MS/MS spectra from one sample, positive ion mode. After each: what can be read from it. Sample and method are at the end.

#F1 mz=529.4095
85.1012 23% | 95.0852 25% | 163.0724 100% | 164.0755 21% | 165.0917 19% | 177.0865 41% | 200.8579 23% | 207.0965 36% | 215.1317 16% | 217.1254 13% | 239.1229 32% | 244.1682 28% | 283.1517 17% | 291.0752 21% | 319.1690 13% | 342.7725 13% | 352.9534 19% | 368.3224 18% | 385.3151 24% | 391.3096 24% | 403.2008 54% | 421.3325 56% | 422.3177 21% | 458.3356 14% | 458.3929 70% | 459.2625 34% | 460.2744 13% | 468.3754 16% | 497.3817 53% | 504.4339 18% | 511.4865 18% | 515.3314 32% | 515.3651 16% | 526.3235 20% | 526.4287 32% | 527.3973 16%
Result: Mass differences fit CH4O to 497.3817. Fragments with one fitting formula: 95.0852 C7H11+, 85.1012 C6H13+. Elutes at 8.0 min.

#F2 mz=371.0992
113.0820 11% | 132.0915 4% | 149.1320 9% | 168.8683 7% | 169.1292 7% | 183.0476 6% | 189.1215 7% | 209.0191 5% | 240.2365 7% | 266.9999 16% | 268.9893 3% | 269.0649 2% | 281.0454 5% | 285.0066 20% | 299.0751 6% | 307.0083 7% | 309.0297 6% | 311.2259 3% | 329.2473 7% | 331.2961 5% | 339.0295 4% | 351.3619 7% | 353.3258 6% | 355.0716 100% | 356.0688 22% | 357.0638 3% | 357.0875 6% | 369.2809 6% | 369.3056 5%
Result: Likely siloxane background ion. A better scan would help confirm this. (p = 0.91). Elutes at 7.5 min.

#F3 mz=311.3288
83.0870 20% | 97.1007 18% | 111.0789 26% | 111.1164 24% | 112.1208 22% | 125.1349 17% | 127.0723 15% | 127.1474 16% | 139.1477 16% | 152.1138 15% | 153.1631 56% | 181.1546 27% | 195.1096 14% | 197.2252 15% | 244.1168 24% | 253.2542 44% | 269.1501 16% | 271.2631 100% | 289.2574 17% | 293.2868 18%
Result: Fragments with one fitting formula: 153.1631 C11H21+, 139.1477 C10H19+, 127.1474 C9H19+, 111.1164 C8H15+, 97.1007 C7H13+. Elutes at 7.7 min.

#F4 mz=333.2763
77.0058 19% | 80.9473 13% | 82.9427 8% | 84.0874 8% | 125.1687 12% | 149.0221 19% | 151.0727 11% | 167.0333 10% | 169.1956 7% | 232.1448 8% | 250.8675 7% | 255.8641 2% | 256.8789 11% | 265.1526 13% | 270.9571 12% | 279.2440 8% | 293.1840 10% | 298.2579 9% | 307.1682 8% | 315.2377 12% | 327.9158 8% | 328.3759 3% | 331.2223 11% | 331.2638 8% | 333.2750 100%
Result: Mass differences fit 3 H2O to 279.2440. Fragments with one fitting formula: 169.1956 C12H25+. Elutes at 6.9 min.

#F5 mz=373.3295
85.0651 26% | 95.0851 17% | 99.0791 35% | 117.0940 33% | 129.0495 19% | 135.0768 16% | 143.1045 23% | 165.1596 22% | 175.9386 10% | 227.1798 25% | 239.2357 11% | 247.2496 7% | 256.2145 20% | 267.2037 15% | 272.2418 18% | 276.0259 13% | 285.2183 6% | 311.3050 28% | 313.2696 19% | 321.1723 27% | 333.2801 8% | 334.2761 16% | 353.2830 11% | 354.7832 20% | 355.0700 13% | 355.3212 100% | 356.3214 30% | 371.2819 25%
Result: Ion formula C22H45O4+; adduct and structure open. A better scan would help confirm this. Much of the strong signal is not assigned to this ion. Elutes at 7.8 min.

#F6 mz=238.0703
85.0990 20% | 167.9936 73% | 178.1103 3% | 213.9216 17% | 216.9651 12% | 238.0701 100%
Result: Ranked ion formulas (unconfirmed): C11H12NO5+ (38% of fragment height). Elutes at 6.7 min.

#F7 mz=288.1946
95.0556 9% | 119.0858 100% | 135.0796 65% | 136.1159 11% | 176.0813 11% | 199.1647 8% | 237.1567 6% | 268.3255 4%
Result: Fragments with one fitting formula: 119.0858 C9H11+. Ranked ion formulas (unconfirmed): C18H26NO2+ (52% of fragment height). Elutes at 6.8 min.

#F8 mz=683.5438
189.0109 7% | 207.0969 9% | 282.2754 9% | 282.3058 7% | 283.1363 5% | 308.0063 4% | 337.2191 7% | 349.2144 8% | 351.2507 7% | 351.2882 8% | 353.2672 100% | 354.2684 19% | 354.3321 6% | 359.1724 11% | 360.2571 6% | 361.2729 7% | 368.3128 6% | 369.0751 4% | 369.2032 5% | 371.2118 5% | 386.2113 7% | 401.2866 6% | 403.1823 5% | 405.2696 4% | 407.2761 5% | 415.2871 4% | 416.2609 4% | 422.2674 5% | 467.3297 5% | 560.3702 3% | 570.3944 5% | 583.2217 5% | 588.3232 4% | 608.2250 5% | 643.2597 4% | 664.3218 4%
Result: Best ion formula, uncertain: C38H76NaO8+. This ion alone may not settle the call. (p = 0.53). Elutes at 7.2 min.
Fragment ions: m/z 401.2866 C20H42NaO6+

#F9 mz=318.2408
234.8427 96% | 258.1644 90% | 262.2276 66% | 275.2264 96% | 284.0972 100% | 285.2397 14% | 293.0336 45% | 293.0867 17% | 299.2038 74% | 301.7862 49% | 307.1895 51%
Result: Best ion formula, uncertain: C18H33NNaO2+. This ion alone may not settle the call. Elutes at 5.8 min.

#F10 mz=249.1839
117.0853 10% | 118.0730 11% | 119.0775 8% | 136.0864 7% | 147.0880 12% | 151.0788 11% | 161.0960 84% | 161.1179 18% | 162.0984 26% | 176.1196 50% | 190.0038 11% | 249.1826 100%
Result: Not annotated. Elutes at 7.8 min.

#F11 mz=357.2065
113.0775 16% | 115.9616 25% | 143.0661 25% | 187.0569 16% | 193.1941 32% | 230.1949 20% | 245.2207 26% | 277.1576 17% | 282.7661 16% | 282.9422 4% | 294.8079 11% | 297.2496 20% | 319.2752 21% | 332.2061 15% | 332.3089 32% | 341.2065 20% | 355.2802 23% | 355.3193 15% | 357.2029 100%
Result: Best ion formula, uncertain: C20H30NaO4+. This ion alone may not settle the call. Much of the strong signal is not assigned to this ion. Elutes at 7.0 min.

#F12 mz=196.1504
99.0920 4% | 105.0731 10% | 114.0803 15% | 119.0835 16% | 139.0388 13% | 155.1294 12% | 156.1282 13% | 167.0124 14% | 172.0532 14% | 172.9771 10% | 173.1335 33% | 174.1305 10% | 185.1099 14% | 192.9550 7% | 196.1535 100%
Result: Not annotated. Elutes at 5.4 min.

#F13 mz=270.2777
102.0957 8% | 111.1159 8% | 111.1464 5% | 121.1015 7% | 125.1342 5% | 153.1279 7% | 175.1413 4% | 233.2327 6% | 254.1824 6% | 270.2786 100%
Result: Best ion formula, uncertain: C17H36NO+. A better scan would help confirm this. Elutes at 7.4 min.

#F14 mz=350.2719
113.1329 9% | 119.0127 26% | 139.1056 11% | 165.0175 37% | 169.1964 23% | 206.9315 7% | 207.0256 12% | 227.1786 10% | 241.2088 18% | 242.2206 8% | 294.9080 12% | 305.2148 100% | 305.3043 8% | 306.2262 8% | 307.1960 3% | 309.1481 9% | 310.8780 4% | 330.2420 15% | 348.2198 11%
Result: Mass differences fit C2H7N to 305.2148. Fragments with one fitting formula: 113.1329 C8H17+. Elutes at 6.4 min.

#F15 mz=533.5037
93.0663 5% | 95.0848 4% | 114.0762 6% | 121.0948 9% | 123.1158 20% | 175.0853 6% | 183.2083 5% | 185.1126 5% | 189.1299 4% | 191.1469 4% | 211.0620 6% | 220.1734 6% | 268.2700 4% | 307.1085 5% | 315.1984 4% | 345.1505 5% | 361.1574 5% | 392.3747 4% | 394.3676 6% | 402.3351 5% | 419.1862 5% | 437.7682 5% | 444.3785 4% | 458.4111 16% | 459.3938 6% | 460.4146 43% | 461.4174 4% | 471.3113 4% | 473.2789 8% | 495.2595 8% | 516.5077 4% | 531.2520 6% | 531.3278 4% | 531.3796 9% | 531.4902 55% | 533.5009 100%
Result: Fragments with one fitting formula: 95.0848 C7H11+. Ranked ion formulas (unconfirmed): C34H65N2O2+ (51% of fragment height). Elutes at 7.9 min.

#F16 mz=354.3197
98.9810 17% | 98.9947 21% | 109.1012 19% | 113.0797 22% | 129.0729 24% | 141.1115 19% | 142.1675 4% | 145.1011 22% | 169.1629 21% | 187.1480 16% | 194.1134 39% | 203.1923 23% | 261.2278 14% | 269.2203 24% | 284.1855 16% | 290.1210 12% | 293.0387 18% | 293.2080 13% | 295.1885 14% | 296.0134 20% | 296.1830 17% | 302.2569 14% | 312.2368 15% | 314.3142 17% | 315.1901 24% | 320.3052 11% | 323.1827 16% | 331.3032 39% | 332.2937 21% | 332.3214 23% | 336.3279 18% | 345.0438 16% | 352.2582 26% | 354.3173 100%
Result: Fragments with one fitting formula: 145.1011 C11H13+, 109.1012 C8H13+. Elutes at 6.6 min.

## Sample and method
Source: Homo sapiens
Instrument: maXis
Clinical group: healthy, caries free
Material: saliva
Method: C18 reverse phase, ESI positive, maXis
Extract: methanol-water (4:1)
Dentition stage: Mixed
Title: Children Saliva
